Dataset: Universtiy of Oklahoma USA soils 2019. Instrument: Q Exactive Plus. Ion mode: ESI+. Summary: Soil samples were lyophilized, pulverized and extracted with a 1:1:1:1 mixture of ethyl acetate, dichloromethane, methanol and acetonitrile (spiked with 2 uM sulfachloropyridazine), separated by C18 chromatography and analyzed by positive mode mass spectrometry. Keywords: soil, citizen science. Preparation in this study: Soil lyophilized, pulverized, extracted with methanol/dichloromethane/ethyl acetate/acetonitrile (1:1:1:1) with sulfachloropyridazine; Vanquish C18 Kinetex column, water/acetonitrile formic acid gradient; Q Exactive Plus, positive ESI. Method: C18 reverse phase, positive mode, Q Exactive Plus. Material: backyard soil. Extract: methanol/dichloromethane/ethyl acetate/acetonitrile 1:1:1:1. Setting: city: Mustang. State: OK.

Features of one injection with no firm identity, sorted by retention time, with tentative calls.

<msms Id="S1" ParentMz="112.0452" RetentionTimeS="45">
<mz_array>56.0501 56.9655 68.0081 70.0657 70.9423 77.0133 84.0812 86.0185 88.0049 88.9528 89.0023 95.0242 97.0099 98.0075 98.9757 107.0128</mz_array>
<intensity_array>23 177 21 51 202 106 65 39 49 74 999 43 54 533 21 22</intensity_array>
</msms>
No confident formula. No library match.

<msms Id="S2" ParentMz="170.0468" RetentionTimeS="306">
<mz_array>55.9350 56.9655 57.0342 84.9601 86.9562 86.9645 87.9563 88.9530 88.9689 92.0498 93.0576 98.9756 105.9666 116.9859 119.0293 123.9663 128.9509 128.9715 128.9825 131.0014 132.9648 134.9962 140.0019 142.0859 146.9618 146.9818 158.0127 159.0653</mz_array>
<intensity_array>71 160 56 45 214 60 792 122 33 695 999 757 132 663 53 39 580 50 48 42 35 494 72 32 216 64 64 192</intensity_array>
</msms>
Likely calcium adduct ion: CaC4H13NO2Na+. Confidence 0.53.

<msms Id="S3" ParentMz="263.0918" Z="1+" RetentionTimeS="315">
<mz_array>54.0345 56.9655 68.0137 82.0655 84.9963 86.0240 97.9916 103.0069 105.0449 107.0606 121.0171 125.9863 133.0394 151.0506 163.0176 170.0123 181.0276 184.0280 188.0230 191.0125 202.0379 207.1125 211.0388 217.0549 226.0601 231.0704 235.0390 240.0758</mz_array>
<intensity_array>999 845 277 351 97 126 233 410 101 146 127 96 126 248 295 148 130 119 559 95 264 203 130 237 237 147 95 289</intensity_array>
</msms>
Likely calcium adduct ion: CaC8H19N2O5+. Confidence 0.52.

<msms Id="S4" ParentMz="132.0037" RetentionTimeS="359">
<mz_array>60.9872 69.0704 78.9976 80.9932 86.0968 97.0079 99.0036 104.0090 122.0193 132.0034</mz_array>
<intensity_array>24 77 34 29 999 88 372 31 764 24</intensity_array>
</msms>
Likely magnesium adduct ion: MgC4H5O2Na+. Confidence 0.94.

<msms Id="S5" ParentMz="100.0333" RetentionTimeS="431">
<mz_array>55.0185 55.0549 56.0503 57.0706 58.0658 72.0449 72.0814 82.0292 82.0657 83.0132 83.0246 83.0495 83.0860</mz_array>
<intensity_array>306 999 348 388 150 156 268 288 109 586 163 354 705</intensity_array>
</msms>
Fragments with one fitting formula: 55.0549 C4H7+. No confident formula. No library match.

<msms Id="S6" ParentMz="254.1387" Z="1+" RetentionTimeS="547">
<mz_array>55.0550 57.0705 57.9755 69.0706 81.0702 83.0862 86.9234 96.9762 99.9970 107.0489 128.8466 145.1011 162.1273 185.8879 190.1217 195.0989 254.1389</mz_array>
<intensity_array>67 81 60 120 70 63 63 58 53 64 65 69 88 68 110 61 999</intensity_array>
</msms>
Tentative composition C13H20NO4+. Confidence 0.72.
Peak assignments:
  55.0550 = C4H7+
  57.0705 = C4H9+
  69.0706 = C5H9+
  81.0702 = C6H9+
  83.0862 = C6H11+
  107.0489 = C7H7O+
  145.1011 = C11H13+
  162.1273 = C11H16N+
  254.1389 = C13H20NO4+ precursor

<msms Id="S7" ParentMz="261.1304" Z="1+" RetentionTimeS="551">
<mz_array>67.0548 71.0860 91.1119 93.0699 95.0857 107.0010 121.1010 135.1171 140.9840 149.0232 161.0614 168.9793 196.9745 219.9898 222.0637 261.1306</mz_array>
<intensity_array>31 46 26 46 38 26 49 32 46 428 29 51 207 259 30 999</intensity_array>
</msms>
Fragments with one fitting formula: 135.1171 C10H15+, 121.1010 C9H13+, 95.0857 C7H11+, 93.0699 C7H9+, 71.0860 C5H11+, 67.0548 C5H7+. No confident formula. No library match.

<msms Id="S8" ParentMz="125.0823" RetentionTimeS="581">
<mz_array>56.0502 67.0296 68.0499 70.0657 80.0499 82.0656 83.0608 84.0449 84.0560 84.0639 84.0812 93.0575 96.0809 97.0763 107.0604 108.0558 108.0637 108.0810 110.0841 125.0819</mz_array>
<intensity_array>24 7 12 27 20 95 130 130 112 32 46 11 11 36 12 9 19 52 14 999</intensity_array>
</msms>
Fragments with one fitting formula: 108.0810 C7H10N+, 97.0763 C5H9N2+, 96.0809 C6H10N+, 84.0812 C5H10N+, 84.0449 C4H6NO+, 83.0608 C4H7N2+, 82.0656 C5H8N+, 80.0499 C5H6N+, 70.0657 C4H8N+, 68.0499 C4H6N+, 67.0296 C3H3N2+, 56.0502 C3H6N+. Often a marker: 84.0812 (lysine or pipecolate immonium), 84.0449 (glutamate or glutamine fragment), 70.0657 (proline immonium); isomers are possible. No confident formula. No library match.

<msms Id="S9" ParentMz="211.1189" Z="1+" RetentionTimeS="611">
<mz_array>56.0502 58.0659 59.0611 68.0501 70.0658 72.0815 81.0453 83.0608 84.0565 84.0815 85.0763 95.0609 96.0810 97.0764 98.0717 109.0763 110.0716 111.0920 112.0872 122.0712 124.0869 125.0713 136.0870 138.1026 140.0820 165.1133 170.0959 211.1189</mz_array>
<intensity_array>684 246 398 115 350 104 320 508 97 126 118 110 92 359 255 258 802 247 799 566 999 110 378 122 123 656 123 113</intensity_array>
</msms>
Likely formula C9H14N4O2 ([M+H]+, ion C9H15N4O2+). Confidence 0.76.
Peak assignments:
  56.0502 = C3H6N+
  58.0659 = C3H8N+
  59.0611 = C2H7N2+
  68.0501 = C4H6N+
  70.0658 = C4H8N+
  72.0815 = C4H10N+
  81.0453 = C4H5N2+
  83.0608 = C4H7N2+
  84.0565 = C3H6N3+
  84.0815 = C5H10N+
  85.0763 = C4H9N2+
  95.0609 = C5H7N2+
  96.0810 = C6H10N+
  97.0764 = C5H9N2+
  98.0717 = C4H8N3+
  109.0763 = C6H9N2+
  110.0716 = C5H8N3+
  111.0920 = C6H11N2+
  112.0872 = C5H10N3+
  122.0712 = C6H8N3+
  124.0869 = C6H10N3+
  125.0713 = C6H9N2O+
  136.0870 = C7H10N3+
  138.1026 = C7H12N3+
  140.0820 = C6H10N3O+
  165.1133 = C8H13N4+
  211.1189 = C9H15N4O2+ precursor

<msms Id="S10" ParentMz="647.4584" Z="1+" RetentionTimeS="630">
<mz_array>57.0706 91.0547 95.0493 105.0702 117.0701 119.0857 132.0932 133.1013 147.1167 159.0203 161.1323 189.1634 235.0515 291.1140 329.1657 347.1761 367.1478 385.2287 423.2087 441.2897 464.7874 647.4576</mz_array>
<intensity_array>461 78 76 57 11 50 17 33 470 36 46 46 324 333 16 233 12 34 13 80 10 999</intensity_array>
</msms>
[M+H]+ of C42H63O3P; best candidate, uncertain: Irgafos 168, CC(C)(C)c1ccc(OP(Oc2ccc(C(C)(C)C)cc2C(C)(C)C)Oc2ccc(C(C)(C)C)cc2C(C)(C)C)c(C(C)(C)C)c1. Likely class: Benzene and substituted derivatives. Confidence 0.51.
Structure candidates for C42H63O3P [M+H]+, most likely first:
  Irgafos 168, CC(C)(C)c1ccc(OP(Oc2ccc(C(C)(C)C)cc2C(C)(C)C)Oc2ccc(C(C)(C)C)cc2C(C)(C)C)c(C(C)(C)C)c1 (0.51)
  tris(3,5-ditert-butylphenyl) phosphite, CC(C)(C)c1cc(OP(Oc2cc(C(C)(C)C)cc(C(C)(C)C)c2)Oc2cc(C(C)(C)C)cc(C(C)(C)C)c2)cc(C(C)(C)C)c1 (0.07)
  something else (0.42)
Peak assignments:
  57.0706 = C4H9+
  91.0547 = C7H7+
  105.0702 = C8H9+
  119.0857 = C9H11+
  133.1013 = C10H13+
  147.1167 = C11H15+
  159.0203 = C6H8O3P+
  161.1323 = C12H17+
  189.1634 = C14H21+
  235.0515 = C12H12O3P+
  291.1140 = C16H20O3P+
  347.1761 = C20H28O3P+
  647.4576 = C42H64O3P+ precursor

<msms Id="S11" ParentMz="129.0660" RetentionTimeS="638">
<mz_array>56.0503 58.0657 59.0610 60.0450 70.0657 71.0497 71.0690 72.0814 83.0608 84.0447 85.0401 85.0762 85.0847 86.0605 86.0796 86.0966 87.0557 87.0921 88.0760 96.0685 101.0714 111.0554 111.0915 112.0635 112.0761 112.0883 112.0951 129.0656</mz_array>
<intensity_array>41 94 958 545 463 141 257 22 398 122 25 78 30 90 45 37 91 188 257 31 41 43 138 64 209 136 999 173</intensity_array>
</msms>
Composition C5H9N2O2+; not identified further. Confidence 0.99.
Peak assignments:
  56.0503 = C3H6N+
  58.0657 = C3H8N+
  59.0610 = C2H7N2+
  60.0450 = C2H6NO+
  70.0657 = C4H8N+
  71.0497 = C4H7O+
  83.0608 = C4H7N2+
  84.0447 = C4H6NO+
  85.0762 = C4H9N2+
  86.0605 = C4H8NO+
  87.0557 = C3H7N2O+
  101.0714 = C4H9N2O+
  111.0554 = C5H7N2O+
  129.0656 = C5H9N2O2+ precursor

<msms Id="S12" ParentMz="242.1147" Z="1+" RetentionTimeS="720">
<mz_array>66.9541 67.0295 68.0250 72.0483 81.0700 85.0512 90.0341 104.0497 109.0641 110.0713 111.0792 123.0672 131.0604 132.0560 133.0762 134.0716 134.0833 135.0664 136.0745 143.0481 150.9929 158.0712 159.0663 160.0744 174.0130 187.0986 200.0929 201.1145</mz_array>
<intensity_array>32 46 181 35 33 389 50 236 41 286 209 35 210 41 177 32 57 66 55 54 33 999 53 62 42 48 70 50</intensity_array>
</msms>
Tentative composition C11H12N7+. Confidence 0.64.
Peak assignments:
  67.0295 = C3H3N2+
  90.0341 = C6H4N+
  104.0497 = C7H6N+
  110.0713 = C5H8N3+
  131.0604 = C8H7N2+
  132.0560 = C7H6N3+
  133.0762 = C8H9N2+
  135.0664 = C6H7N4+
  158.0712 = C9H8N3+
  159.0663 = C8H7N4+
  187.0986 = C10H11N4+
  200.0929 = C10H10N5+

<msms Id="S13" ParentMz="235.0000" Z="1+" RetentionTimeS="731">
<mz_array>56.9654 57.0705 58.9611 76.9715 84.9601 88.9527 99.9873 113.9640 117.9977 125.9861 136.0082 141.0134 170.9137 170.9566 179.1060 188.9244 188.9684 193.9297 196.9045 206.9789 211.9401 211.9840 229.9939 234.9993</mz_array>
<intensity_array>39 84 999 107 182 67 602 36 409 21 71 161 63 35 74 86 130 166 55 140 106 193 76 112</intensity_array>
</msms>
Reads as inorganic or metal-containing ion. Confidence 0.80.

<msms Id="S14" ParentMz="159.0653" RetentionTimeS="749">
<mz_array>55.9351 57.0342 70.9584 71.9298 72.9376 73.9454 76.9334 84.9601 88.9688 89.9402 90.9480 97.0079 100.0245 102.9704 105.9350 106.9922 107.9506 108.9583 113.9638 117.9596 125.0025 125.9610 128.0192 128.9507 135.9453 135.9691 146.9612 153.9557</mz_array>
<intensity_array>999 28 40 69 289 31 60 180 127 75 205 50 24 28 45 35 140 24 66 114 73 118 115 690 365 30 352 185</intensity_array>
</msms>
Tentative composition C7H11O4+. This spectrum alone may not be enough to confirm it. Some main peaks are unassigned, so the spectrum may be mixed.
